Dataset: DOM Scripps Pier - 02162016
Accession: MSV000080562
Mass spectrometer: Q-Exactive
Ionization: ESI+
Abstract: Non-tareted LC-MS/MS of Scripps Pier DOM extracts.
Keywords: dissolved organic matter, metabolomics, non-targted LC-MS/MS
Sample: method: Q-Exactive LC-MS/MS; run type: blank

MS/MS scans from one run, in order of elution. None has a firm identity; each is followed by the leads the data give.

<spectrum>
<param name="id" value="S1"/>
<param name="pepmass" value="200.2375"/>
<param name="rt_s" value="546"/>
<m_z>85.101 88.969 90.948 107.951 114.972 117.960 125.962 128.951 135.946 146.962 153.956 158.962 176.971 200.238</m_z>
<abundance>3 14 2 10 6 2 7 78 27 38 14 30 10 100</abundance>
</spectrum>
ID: The ion is C13H30N+. A better scan would help confirm this. Some main peaks are unassigned, so the spectrum may be mixed.

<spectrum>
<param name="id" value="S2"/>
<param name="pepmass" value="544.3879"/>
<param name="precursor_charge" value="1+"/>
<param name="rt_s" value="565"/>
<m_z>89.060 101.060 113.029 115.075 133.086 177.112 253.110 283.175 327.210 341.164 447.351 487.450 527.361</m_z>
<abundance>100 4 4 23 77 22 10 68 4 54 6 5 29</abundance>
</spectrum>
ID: Neutral losses: NH3 to 527.361. Low-mass fragments fit 133.086 C6H13O3+, 115.075 C6H11O2+, 89.060 C4H9O2+. Commonly read as 133.086 (polyethylene glycol unit), 89.060 (polyethylene glycol unit), though other structures fit. Formula: undetermined. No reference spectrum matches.

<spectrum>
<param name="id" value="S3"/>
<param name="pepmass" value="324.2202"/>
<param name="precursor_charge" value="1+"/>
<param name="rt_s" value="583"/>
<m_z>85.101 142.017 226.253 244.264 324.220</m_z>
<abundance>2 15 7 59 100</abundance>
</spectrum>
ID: Ion C15H34NO4S+, likely [M+H]+ of C15H33NO4S; structure open. Likely class: Organic sulfuric acids and derivatives.
Peak assignments: 142.017: C2H8NO4S+; 226.253: C15H32N+ loss of H2O4S; 244.264: C15H34NO+ loss of SO3; 324.220: C15H34NO4S+ (precursor)
Possible structures for C15H33NO4S [M+H]+ (probability): 3-(dodecylamino)propyl hydrogen sulfate, CCCCCCCCCCCCNCCCOS(=O)(=O)O, p=15%; none of these, p=85%

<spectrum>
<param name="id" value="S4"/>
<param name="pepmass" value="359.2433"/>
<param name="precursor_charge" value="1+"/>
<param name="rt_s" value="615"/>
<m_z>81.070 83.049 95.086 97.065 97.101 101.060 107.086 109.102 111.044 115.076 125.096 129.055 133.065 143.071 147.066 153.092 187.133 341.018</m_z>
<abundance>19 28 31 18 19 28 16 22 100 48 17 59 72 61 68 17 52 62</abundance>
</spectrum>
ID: Ion C19H35O6+, likely [M+H]+ of C19H34O6; structure open. Likely class: Fatty Acyls. A better scan would help confirm this.
Peak assignments: 81.070: C6H9+; 83.049: C5H7O+; 95.086: C7H11+; 97.065: C6H9O+; 97.101: C7H13+; 101.060: C5H9O2+; 107.086: C8H11+; 109.102: C8H13+; 111.044: C6H7O2+; 115.076: C6H11O2+; 125.096: C8H13O+; 129.055: C6H9O3+; 133.065: C9H9O+; 143.071: C7H11O3+; 147.066: C6H11O4+; 153.092: C9H13O2+; 187.133: C10H19O3+

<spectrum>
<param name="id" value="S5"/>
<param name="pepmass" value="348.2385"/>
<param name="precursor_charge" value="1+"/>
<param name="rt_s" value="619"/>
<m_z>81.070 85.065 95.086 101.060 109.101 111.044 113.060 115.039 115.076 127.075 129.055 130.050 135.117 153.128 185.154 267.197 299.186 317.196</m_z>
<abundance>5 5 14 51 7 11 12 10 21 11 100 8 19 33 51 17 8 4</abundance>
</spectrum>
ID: Tentatively 6-(5-hexoxy-5-oxopentanoyl)oxyhexanoic acid, CCCCCCOC(=O)CCCC(=O)OCCCCCC(=O)O or a related isomer (C17H30O6, [M+NH4]+). Likely class: Fatty Acyls.
Peak assignments: 81.070: C6H9+; 85.065: C5H9O+; 95.086: C7H11+; 101.060: C5H9O2+; 109.101: C8H13+; 111.044: C6H7O2+; 113.060: C6H9O2+; 115.039: C5H7O3+; 115.076: C6H11O2+; 127.075: C7H11O2+; 129.055: C6H9O3+; 135.117: C10H15+; 153.128: C10H17O+; 185.154: C11H21O2+; 267.197: C16H27O3+ loss of CH7NO3; 299.186: C16H27O5+ loss of CH7NO

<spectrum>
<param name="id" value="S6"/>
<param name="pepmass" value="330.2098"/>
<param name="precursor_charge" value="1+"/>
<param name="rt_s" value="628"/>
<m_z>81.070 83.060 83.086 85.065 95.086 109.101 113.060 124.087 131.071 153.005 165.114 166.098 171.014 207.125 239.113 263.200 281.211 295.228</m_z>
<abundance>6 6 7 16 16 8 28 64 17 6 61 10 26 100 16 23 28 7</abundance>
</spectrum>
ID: Tentative composition C17H32NO3S+. A better scan would help confirm this.

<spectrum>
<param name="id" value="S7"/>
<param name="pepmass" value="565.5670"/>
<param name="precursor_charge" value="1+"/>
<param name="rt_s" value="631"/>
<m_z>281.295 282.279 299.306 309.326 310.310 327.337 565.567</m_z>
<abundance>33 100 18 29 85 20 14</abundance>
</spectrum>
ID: [M+H]+ of C36H72N2O2; probably N-[2-(hexadecanoylamino)ethyl]octadecanamide, CCCCCCCCCCCCCCCCCC(=O)NCCNC(=O)CCCCCCCCCCCCCCC or a near isomer. Likely class: Fatty Acyls.
Peak assignments: 281.295: C18H37N2+; 282.279: C18H36NO+; 299.306: C18H39N2O+; 309.326: C20H41N2+; 310.310: C20H40NO+; 327.337: C20H43N2O+; 565.567: C36H73N2O2+ (precursor)
Possible structures for C36H72N2O2 [M+H]+ (probability): N-[2-(hexadecanoylamino)ethyl]octadecanamide, CCCCCCCCCCCCCCCCCC(=O)NCCNC(=O)CCCCCCCCCCCCCCC, p=73%; none of these, p=27%

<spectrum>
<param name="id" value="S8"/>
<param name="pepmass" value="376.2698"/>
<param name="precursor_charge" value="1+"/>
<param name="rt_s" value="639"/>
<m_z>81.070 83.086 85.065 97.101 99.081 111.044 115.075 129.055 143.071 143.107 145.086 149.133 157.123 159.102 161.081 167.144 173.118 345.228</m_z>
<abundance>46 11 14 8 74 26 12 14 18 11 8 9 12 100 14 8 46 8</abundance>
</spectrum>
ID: Ion C19H38NO6+, likely [M+NH4]+ of C19H34O6; structure open.
Peak assignments: 81.070: C6H9+; 83.086: C6H11+; 85.065: C5H9O+; 97.101: C7H13+; 99.081: C6H11O+; 111.044: C6H7O2+; 115.075: C6H11O2+; 129.055: C6H9O3+; 143.071: C7H11O3+; 143.107: C8H15O2+; 145.086: C7H13O3+; 149.133: C11H17+; 157.123: C9H17O2+; 159.102: C8H15O3+; 161.081: C7H13O4+; 167.144: C11H19O+; 173.118: C9H17O3+; 345.228: C18H33O6+ loss of CH5N

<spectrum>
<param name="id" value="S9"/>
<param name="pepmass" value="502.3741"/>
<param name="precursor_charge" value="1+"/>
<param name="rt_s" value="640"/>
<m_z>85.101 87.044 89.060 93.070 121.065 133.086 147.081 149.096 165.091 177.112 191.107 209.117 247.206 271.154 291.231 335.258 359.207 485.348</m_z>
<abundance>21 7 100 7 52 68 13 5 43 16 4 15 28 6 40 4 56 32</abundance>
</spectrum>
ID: Tentatively CCCCCCCCCc1ccc(OCCOCCOCCOCCOCCOCCO)cc1 or a related isomer (C27H48O7, [M+NH4]+). Likely class: Benzene and substituted derivatives.
Peak assignments: 85.101: C6H13+; 87.044: C4H7O2+; 93.070: C7H9+; 121.065: C8H9O+; 147.081: C10H11O+; 149.096: C10H13O+; 165.091: C10H13O2+; 209.117: C12H17O3+; 247.206: C17H27O+; 271.154: C14H23O5+; 359.207: C18H31O7+; 485.348: C27H49O7+ loss of NH3
Possible structures for C27H48O7 [M+NH4]+ (probability): CCCCCCC(C)(C)c1ccc(OCCOCCOCCOCCOCCOCCO)cc1, p=21%; CCCCCCCCCc1ccc(OCCOCCOCCOCCOCCOCCO)cc1, p=14%; none of these, p=65%

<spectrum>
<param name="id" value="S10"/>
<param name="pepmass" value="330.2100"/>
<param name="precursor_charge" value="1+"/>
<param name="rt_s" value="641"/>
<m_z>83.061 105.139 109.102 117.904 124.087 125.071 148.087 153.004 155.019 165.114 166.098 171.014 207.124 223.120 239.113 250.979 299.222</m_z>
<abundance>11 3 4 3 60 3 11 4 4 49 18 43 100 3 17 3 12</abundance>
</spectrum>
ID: Tentative composition C17H32NO3S+. A better scan would help confirm this.

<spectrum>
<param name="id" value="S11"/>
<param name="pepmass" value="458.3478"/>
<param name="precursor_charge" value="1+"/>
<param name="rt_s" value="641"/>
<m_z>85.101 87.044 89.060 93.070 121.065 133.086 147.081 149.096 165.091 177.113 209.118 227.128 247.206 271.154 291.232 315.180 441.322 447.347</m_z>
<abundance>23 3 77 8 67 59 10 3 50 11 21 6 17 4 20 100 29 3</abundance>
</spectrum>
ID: Tentatively CCCCCCCCCc1ccc(OCCOCCOCCOCCOCCO)cc1 or a related isomer (C25H44O6, [M+NH4]+). Likely class: Benzene and substituted derivatives.
Peak assignments: 85.101: C6H13+; 93.070: C7H9+; 121.065: C8H9O+; 147.081: C10H11O+; 165.091: C10H13O2+; 209.118: C12H17O3+; 227.128: C12H19O4+; 247.206: C17H27O+; 271.154: C14H23O5+; 315.180: C16H27O6+; 441.322: C25H45O6+ loss of NH3
Possible structures for C25H44O6 [M+NH4]+ (probability): CCCCCCC(C)(C)c1ccc(OCCOCCOCCOCCOCCO)cc1, p=28%; CCCCCCCCCc1ccc(OCCOCCOCCOCCOCCO)cc1, p=14%; none of these, p=58%

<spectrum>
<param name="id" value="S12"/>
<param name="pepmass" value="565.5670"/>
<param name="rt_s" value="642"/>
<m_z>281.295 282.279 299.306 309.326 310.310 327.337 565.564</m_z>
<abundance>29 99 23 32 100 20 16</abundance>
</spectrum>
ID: [M+H]+ of C36H72N2O2; probably N-[2-(hexadecanoylamino)ethyl]octadecanamide, CCCCCCCCCCCCCCCCCC(=O)NCCNC(=O)CCCCCCCCCCCCCCC or a near isomer. Likely class: Fatty Acyls.
Peak assignments: 281.295: C18H37N2+; 282.279: C18H36NO+; 299.306: C18H39N2O+; 309.326: C20H41N2+; 310.310: C20H40NO+; 327.337: C20H43N2O+; 565.564: C36H73N2O2+ (precursor)
Possible structures for C36H72N2O2 [M+H]+ (probability): N-[2-(hexadecanoylamino)ethyl]octadecanamide, CCCCCCCCCCCCCCCCCC(=O)NCCNC(=O)CCCCCCCCCCCCCCC, p=73%; none of these, p=27%

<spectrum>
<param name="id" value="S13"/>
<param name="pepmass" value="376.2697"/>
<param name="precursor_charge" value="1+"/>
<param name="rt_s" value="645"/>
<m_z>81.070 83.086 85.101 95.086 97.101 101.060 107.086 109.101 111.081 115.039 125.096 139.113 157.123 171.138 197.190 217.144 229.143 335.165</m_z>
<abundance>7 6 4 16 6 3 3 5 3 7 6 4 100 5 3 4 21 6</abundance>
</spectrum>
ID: Tentative composition C19H38NO6+.
Peak assignments: 81.070: C6H9+; 83.086: C6H11+; 95.086: C7H11+; 97.101: C7H13+; 109.101: C8H13+; 115.039: C5H7O3+; 125.096: C8H13O+; 157.123: C9H17O2+; 171.138: C10H19O2+; 217.144: C11H21O4+; 229.143: C12H21O4+

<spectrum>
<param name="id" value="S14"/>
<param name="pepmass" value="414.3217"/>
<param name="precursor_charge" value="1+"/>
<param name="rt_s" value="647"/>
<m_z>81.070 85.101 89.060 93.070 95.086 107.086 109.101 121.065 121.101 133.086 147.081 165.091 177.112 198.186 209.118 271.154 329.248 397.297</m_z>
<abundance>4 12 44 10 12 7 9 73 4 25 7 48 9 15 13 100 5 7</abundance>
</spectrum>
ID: Ion C23H44NO5+, likely [M+NH4]+ of C23H40O5; structure open.
Peak assignments: 81.070: C6H9+; 85.101: C6H13+; 93.070: C7H9+; 95.086: C7H11+; 107.086: C8H11+; 109.101: C8H13+; 121.065: C8H9O+; 147.081: C10H11O+; 165.091: C10H13O2+; 198.186: C12H24NO+; 209.118: C12H17O3+; 271.154: C14H23O5+; 329.248: C22H33O2+ loss of CH11NO3; 397.297: C23H41O5+ loss of NH3
Possible structures for C23H40O5 [M+NH4]+ (probability): CCCCCCC(C)(C)c1ccc(OCCOCCOCCOCCO)cc1, p=30%; none of these, p=70%

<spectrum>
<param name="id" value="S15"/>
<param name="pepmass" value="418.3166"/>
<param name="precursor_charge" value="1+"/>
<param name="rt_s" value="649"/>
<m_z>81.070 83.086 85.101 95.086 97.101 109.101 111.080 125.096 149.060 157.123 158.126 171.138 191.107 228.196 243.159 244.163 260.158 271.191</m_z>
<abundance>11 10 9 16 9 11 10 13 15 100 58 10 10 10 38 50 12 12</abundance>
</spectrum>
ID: Tentative composition C22H44NO6+.
Peak assignments: 81.070: C6H9+; 83.086: C6H11+; 85.101: C6H13+; 95.086: C7H11+; 97.101: C7H13+; 109.101: C8H13+; 111.080: C7H11O+; 125.096: C8H13O+; 149.060: C9H9O2+; 157.123: C9H17O2+; 171.138: C10H19O2+; 191.107: C12H15O2+; 228.196: C13H26NO2+; 243.159: C13H23O4+; 271.191: C15H27O4+

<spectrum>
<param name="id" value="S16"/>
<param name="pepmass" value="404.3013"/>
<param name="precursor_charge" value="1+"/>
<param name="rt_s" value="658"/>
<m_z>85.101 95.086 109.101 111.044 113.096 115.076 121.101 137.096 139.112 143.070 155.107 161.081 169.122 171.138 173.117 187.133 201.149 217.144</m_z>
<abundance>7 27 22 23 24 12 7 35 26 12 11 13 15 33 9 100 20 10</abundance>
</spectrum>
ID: Tentative composition C21H42NO6+.
Peak assignments: 85.101: C6H13+; 95.086: C7H11+; 109.101: C8H13+; 111.044: C6H7O2+; 113.096: C7H13O+; 115.076: C6H11O2+; 121.101: C9H13+; 137.096: C9H13O+; 139.112: C9H15O+; 143.070: C7H11O3+; 155.107: C9H15O2+; 161.081: C7H13O4+; 169.122: C10H17O2+; 171.138: C10H19O2+; 173.117: C9H17O3+; 187.133: C10H19O3+; 201.149: C11H21O3+; 217.144: C11H21O4+

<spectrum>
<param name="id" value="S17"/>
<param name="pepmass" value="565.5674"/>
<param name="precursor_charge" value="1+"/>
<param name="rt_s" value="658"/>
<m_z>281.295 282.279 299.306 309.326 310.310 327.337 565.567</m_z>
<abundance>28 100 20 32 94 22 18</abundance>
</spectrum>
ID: [M+H]+ of C36H72N2O2; probably N-[2-(hexadecanoylamino)ethyl]octadecanamide, CCCCCCCCCCCCCCCCCC(=O)NCCNC(=O)CCCCCCCCCCCCCCC or a near isomer.
Peak assignments: 281.295: C18H37N2+; 282.279: C18H36NO+; 299.306: C18H39N2O+; 309.326: C20H41N2+; 310.310: C20H40NO+; 327.337: C20H43N2O+; 565.567: C36H73N2O2+ (precursor)
Possible structures for C36H72N2O2 [M+H]+ (probability): N-[2-(hexadecanoylamino)ethyl]octadecanamide, CCCCCCCCCCCCCCCCCC(=O)NCCNC(=O)CCCCCCCCCCCCCCC, p=73%; none of these, p=27%

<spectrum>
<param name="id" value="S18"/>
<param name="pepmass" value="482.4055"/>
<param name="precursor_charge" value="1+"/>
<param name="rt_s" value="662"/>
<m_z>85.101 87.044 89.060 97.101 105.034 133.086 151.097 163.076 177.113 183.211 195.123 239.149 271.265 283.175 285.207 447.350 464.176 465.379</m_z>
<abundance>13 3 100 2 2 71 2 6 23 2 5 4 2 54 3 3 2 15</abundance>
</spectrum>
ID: Ion C25H56NO7+, likely [M+NH4]+ of C25H52O7; structure open. Likely class: Organooxygen compounds.
Peak assignments: 85.101: C6H13+; 163.076: C10H11O2+; 195.123: C8H19O5+; 239.149: C10H23O6+; 283.175: C12H27O7+; 465.379: C25H53O7+ loss of NH3
Possible structures for C25H52O7 [M+NH4]+ (probability): CCCCCCCCCCCCCOCCOCCOCCOCCOCCOCCO, p=27%; CCCCCCCCCCCC(C)OCCOCCOCCOCCOCCOCCO (in silico), p=8%; none of these, p=65%

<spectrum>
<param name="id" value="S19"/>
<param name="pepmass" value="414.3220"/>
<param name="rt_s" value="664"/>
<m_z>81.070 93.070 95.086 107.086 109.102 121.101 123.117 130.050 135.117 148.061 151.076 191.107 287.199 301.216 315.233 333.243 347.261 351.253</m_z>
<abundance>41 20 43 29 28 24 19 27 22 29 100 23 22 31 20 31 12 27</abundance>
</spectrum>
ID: Tentative composition C23H44NO5+.
Peak assignments: 81.070: C6H9+; 93.070: C7H9+; 95.086: C7H11+; 107.086: C8H11+; 109.102: C8H13+; 121.101: C9H13+; 123.117: C9H15+; 135.117: C10H15+; 151.076: C9H11O2+; 191.107: C12H15O2+; 301.216: C20H29O2+; 315.233: C21H31O2+ loss of C2H13NO3; 333.243: C21H33O3+ loss of C2H11NO2; 351.253: C21H35O4+ loss of C2H9NO

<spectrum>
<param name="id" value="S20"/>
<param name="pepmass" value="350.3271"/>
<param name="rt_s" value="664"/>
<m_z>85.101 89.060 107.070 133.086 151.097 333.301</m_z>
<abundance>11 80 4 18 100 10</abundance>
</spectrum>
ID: Tentatively 2-[2-(2-tridecoxyethoxy)ethoxy]ethanol, CCCCCCCCCCCCCOCCOCCOCCO or a related isomer (C19H40O4, [M+NH4]+). Likely class: Organooxygen compounds.
Peak assignments: 85.101: C6H13+; 107.070: C4H11O3+; 151.097: C6H15O4+; 333.301: C19H41O4+ loss of NH3
Possible structures for C19H40O4 [M+NH4]+ (probability): 2-[2-(2-tridecoxyethoxy)ethoxy]ethanol, CCCCCCCCCCCCCOCCOCCOCCO, p=57%; none of these, p=43%

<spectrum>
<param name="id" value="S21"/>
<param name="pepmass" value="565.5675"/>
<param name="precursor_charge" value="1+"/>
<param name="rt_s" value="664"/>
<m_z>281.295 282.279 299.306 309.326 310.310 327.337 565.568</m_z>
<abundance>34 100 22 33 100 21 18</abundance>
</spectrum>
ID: [M+H]+ of C36H72N2O2; probably N-[2-(hexadecanoylamino)ethyl]octadecanamide, CCCCCCCCCCCCCCCCCC(=O)NCCNC(=O)CCCCCCCCCCCCCCC or a near isomer.
Peak assignments: 281.295: C18H37N2+; 282.279: C18H36NO+; 299.306: C18H39N2O+; 309.326: C20H41N2+; 310.310: C20H40NO+; 327.337: C20H43N2O+; 565.568: C36H73N2O2+ (precursor)
Possible structures for C36H72N2O2 [M+H]+ (probability): N-[2-(hexadecanoylamino)ethyl]octadecanamide, CCCCCCCCCCCCCCCCCC(=O)NCCNC(=O)CCCCCCCCCCCCCCC, p=73%; none of these, p=27%

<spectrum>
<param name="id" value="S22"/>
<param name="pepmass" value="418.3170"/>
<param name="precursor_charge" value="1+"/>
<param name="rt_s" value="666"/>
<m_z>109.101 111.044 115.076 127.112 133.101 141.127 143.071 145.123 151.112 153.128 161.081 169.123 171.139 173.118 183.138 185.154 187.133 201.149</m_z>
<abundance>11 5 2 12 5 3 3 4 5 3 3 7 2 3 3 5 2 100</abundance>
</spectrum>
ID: Tentative composition C22H44NO6+.
Peak assignments: 109.101: C8H13+; 111.044: C6H7O2+; 127.112: C8H15O+; 133.101: C10H13+; 151.112: C10H15O+; 169.123: C10H17O2+; 185.154: C11H21O2+; 201.149: C11H21O3+

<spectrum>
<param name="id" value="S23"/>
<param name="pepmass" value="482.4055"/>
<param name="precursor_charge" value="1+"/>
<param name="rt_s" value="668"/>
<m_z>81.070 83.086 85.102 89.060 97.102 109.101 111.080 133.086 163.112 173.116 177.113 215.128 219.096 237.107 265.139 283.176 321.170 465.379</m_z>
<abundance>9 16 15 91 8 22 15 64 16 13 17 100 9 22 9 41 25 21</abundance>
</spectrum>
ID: Ion C25H56NO7+, likely [M+NH4]+ of C25H52O7; structure open. Likely class: Organooxygen compounds. A better scan would help confirm this.
Peak assignments: 81.070: C6H9+; 83.086: C6H11+; 85.102: C6H13+; 97.102: C7H13+; 109.101: C8H13+; 111.080: C7H11O+; 163.112: C11H15O+; 215.128: C11H19O4+; 283.176: C12H27O7+; 465.379: C25H53O7+ loss of NH3
Possible structures for C25H52O7 [M+NH4]+ (probability): CCCCCCCCCCCCCOCCOCCOCCOCCOCCOCCO, p=30%; CC(C)CCCCCCCCCCOCCOCCOCCOCCOCCOCCO, p=10%; none of these, p=60%

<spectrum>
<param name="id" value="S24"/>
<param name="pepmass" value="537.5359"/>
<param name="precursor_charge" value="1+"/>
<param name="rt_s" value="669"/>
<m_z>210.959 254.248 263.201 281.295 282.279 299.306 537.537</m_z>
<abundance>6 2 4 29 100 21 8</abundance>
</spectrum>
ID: [M+H]+ of C34H68N2O2; probably N-[2-(hexadecanoylamino)ethyl]hexadecanamide, CCCCCCCCCCCCCCCC(=O)NCCNC(=O)CCCCCCCCCCCCCCC or a near isomer. Likely class: Fatty Acyls.
Peak assignments: 263.201: C17H27O2+; 281.295: C18H37N2+; 282.279: C18H36NO+; 299.306: C18H39N2O+; 537.537: C34H69N2O2+ (precursor)
Possible structures for C34H68N2O2 [M+H]+ (probability): N-[2-(hexadecanoylamino)ethyl]hexadecanamide, CCCCCCCCCCCCCCCC(=O)NCCNC(=O)CCCCCCCCCCCCCCC, p=72%; 2-hexyl-N-[2-(2-hexyldecanoylamino)ethyl]decanamide, CCCCCCCCC(CCCCCC)C(=O)NCCNC(=O)C(CCCCCC)CCCCCCCC, p=4%; none of these, p=24%

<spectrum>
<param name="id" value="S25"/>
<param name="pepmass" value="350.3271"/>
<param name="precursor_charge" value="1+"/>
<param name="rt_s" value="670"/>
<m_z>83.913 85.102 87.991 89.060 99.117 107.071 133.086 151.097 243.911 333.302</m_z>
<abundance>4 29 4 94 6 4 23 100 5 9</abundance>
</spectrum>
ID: Tentatively 2-[2-(2-tridecoxyethoxy)ethoxy]ethanol, CCCCCCCCCCCCCOCCOCCOCCO or a related isomer (C19H40O4, [M+NH4]+). Likely class: Organooxygen compounds.
Peak assignments: 85.102: C6H13+; 99.117: C7H15+; 107.071: C4H11O3+; 151.097: C6H15O4+
Possible structures for C19H40O4 [M+NH4]+ (probability): 2-[2-(2-tridecoxyethoxy)ethoxy]ethanol, CCCCCCCCCCCCCOCCOCCOCCO, p=57%; none of these, p=43%
